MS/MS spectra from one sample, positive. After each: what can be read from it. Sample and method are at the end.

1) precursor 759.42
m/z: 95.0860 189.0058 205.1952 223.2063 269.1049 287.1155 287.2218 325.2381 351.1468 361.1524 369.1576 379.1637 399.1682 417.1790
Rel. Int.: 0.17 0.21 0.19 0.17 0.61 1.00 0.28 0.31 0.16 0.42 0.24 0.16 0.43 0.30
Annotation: By mass alone: 95.0860 C7H11+. RT = 423 s

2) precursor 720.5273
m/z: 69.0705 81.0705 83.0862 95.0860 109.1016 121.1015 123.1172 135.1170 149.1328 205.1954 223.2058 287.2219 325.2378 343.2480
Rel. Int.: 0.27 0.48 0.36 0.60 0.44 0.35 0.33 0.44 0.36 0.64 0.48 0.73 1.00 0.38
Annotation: By mass alone: 109.1016 C8H13+, 95.0860 C7H11+, 83.0862 C6H11+, 81.0705 C6H9+, 69.0705 C5H9+. RT = 424 s

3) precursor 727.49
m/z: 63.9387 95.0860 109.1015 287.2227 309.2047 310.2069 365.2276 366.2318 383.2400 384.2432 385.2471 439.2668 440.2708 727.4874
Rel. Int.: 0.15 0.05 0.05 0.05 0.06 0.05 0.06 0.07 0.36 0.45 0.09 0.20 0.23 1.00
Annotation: By mass alone: 109.1015 C8H13+, 95.0860 C7H11+. RT = 424 s

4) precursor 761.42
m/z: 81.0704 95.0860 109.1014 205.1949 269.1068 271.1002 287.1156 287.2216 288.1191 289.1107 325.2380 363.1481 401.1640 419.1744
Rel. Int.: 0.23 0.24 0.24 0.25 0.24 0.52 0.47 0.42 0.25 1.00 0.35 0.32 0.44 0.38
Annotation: By mass alone: 109.1014 C8H13+, 95.0860 C7H11+, 81.0704 C6H9+. RT = 425 s

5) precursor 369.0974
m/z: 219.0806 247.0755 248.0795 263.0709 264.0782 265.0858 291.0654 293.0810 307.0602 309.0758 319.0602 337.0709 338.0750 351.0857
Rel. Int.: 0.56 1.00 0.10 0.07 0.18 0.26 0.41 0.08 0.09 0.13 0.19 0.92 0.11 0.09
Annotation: Unassigned. RT = 425 s

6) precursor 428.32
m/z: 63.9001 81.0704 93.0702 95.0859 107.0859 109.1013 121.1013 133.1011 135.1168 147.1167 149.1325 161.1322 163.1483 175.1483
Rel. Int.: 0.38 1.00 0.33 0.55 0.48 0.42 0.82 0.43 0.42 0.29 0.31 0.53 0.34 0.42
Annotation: By mass alone: 109.1013 C8H13+, 107.0859 C8H11+, 95.0859 C7H11+, 93.0702 C7H9+, 81.0704 C6H9+. RT = 425 s

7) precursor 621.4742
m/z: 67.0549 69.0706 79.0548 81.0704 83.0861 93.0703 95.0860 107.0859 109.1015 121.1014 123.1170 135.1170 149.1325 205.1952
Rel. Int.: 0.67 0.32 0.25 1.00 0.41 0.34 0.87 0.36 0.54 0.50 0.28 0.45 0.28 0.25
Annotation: By mass alone: 109.1015 C8H13+, 107.0859 C8H11+, 95.0860 C7H11+, 93.0703 C7H9+, 83.0861 C6H11+, 81.0704 C6H9+, 79.0548 C6H7+, 69.0706 C5H9+, 67.0549 C5H7+. RT = 426 s

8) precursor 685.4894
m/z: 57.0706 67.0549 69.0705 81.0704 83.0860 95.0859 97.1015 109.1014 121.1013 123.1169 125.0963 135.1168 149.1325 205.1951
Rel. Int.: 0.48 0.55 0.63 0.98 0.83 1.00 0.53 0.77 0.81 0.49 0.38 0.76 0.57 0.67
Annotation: By mass alone: 125.0963 C8H13O+, 109.1014 C8H13+, 97.1015 C7H13+, 95.0859 C7H11+, 83.0860 C6H11+, 81.0704 C6H9+, 69.0705 C5H9+, 67.0549 C5H7+, 57.0706 C4H9+. RT = 426 s

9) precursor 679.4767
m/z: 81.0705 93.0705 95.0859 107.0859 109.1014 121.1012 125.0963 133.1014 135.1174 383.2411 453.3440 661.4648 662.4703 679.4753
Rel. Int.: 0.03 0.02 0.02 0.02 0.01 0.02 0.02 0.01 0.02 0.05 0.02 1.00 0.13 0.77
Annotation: No confident match or formula. RT = 426 s

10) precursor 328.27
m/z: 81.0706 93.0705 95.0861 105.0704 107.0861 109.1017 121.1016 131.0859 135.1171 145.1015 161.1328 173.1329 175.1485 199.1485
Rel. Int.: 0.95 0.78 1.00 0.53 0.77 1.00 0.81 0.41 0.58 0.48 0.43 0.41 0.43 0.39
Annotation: By mass alone: 109.1017 C8H13+, 107.0861 C8H11+, 105.0704 C8H9+, 95.0861 C7H11+, 93.0705 C7H9+, 81.0706 C6H9+. RT = 430 s

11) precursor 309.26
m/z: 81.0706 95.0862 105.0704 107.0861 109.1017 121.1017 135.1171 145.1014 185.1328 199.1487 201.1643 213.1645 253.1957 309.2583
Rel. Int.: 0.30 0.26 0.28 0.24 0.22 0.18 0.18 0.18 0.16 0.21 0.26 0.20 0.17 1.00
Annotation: By mass alone: 109.1017 C8H13+, 107.0861 C8H11+, 105.0704 C8H9+, 95.0862 C7H11+, 81.0706 C6H9+. RT = 431 s

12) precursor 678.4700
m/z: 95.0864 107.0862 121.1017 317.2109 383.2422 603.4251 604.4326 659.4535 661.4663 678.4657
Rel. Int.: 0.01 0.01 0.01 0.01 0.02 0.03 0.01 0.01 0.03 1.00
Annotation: By mass alone: 107.0862 C8H11+. RT = 432 s

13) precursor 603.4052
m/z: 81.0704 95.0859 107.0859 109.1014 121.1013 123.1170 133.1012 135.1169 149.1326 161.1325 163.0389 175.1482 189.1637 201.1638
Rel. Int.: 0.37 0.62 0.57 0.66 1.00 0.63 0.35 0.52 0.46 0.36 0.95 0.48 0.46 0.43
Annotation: By mass alone: 109.1014 C8H13+, 107.0859 C8H11+, 95.0859 C7H11+, 81.0704 C6H9+. RT = 434 s

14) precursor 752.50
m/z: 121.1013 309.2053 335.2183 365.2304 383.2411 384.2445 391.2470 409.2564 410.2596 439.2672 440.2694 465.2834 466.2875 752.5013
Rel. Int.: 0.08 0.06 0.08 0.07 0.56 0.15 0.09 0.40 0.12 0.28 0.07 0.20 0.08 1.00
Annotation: Not annotated. RT = 436 s

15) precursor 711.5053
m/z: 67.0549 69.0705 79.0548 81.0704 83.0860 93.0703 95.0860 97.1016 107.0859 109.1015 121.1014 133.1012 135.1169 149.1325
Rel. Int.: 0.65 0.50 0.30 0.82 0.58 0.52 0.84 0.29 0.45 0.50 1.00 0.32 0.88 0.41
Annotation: By mass alone: 109.1015 C8H13+, 107.0859 C8H11+, 97.1016 C7H13+, 95.0860 C7H11+, 93.0703 C7H9+, 83.0860 C6H11+, 81.0704 C6H9+, 79.0548 C6H7+, 69.0705 C5H9+, 67.0549 C5H7+. RT = 437 s

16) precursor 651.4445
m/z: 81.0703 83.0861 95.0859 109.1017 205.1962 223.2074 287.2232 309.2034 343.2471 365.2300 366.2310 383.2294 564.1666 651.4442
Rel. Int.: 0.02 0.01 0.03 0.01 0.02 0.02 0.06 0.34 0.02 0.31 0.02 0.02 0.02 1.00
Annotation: By mass alone: 95.0859 C7H11+. RT = 438 s

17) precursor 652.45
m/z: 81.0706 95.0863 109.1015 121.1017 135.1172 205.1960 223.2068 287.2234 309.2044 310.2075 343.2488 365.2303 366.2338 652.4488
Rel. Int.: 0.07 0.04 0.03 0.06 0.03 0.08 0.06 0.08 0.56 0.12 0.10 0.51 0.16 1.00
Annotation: Best ion formula, uncertain: C35H64NaO9+. RT = 439 s

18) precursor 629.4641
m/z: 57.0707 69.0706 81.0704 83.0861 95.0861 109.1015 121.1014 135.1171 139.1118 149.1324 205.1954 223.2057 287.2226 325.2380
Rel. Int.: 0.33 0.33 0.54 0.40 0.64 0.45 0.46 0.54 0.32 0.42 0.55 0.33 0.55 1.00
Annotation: By mass alone: 139.1118 C9H15O+, 109.1015 C8H13+, 95.0861 C7H11+, 83.0861 C6H11+, 81.0704 C6H9+, 69.0706 C5H9+, 57.0707 C4H9+. RT = 439 s

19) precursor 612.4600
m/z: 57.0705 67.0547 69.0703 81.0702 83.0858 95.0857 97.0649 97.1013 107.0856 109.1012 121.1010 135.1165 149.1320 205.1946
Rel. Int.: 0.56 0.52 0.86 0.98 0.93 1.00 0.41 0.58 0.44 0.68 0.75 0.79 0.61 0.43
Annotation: By mass alone: 109.1012 C8H13+, 107.0856 C8H11+, 97.1013 C7H13+, 97.0649 C6H9O+, 95.0857 C7H11+, 83.0858 C6H11+, 81.0702 C6H9+, 69.0703 C5H9+, 67.0547 C5H7+, 57.0705 C4H9+. RT = 439 s

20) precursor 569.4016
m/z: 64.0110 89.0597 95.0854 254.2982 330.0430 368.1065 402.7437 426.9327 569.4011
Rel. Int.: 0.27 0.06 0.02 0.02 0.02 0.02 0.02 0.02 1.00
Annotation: By mass alone: 95.0854 C7H11+, 89.0597 C4H9O2+. Often a marker: 89.0597 (polyethylene glycol unit); isomers are possible. RT = 439 s

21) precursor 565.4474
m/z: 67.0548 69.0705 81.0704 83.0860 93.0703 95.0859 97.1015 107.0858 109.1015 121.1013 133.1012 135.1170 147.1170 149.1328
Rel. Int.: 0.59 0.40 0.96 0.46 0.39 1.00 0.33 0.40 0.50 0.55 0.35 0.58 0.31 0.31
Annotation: By mass alone: 109.1015 C8H13+, 107.0858 C8H11+, 97.1015 C7H13+, 95.0859 C7H11+, 93.0703 C7H9+, 83.0860 C6H11+, 81.0704 C6H9+, 69.0705 C5H9+, 67.0548 C5H7+. RT = 441 s

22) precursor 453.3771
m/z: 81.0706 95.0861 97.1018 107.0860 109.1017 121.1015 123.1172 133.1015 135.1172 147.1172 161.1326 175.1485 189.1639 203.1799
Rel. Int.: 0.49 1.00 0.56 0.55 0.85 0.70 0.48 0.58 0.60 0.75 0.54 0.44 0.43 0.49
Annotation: By mass alone: 109.1017 C8H13+, 107.0860 C8H11+, 97.1018 C7H13+, 95.0861 C7H11+, 81.0706 C6H9+. RT = 442 s

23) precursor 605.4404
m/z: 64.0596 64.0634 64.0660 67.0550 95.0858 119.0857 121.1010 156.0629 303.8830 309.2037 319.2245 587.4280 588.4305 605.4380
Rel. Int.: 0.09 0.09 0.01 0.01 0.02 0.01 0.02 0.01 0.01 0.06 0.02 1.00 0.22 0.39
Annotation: No annotation. RT = 443 s

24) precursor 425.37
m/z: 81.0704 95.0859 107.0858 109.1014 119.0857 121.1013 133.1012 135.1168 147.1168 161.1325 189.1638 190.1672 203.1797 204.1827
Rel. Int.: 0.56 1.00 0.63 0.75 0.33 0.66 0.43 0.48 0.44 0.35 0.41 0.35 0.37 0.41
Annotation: By mass alone: 119.0857 C9H11+, 109.1014 C8H13+, 107.0858 C8H11+, 95.0859 C7H11+, 81.0704 C6H9+. RT = 443 s

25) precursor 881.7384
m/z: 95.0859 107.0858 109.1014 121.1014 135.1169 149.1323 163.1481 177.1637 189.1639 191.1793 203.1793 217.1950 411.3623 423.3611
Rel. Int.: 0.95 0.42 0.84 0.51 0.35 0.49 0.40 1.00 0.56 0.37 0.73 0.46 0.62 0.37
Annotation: By mass alone: 109.1014 C8H13+, 107.0858 C8H11+, 95.0859 C7H11+. RT = 444 s

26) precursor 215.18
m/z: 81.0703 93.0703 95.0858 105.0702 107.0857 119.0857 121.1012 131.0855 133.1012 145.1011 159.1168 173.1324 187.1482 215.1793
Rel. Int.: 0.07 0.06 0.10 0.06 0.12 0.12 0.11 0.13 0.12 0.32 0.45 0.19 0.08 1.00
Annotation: By mass alone: 131.0855 C10H11+, 119.0857 C9H11+, 107.0857 C8H11+, 105.0702 C8H9+, 95.0858 C7H11+, 93.0703 C7H9+, 81.0703 C6H9+. RT = 445 s

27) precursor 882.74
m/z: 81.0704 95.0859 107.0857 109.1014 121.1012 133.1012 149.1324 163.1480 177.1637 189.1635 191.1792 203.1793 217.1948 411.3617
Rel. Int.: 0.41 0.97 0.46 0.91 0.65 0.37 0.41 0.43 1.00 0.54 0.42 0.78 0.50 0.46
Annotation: Best ion formula, uncertain: C60H97O4+. What was isolated is the M+1 isotope of that ion. RT = 445 s

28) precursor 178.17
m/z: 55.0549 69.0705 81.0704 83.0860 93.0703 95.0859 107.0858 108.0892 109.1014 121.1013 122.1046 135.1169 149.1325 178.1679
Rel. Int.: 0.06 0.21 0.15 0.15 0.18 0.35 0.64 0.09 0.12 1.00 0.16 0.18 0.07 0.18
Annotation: By mass alone: 109.1014 C8H13+, 107.0858 C8H11+. RT = 446 s

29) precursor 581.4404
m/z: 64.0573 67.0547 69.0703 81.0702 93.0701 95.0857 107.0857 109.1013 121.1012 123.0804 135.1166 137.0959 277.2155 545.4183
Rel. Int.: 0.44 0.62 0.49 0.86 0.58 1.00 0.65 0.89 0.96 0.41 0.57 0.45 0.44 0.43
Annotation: By mass alone: 123.0804 C8H11O+, 109.1013 C8H13+, 107.0857 C8H11+, 95.0857 C7H11+, 93.0701 C7H9+, 81.0702 C6H9+, 69.0703 C5H9+, 67.0547 C5H7+. RT = 448 s

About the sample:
Sample origin: Euphorbiaceae
Mass spectrometer: Q-Exactive Plus
Preparation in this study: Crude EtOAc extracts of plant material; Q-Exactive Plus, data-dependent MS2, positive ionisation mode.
Extract: ethyl acetate
Setting: New Caledonia
Method: Q-Exactive Plus, ddMS2, positive mode
Material: plant crude extract
Study: New Caledonian Euphorbiaceae part1
MassIVE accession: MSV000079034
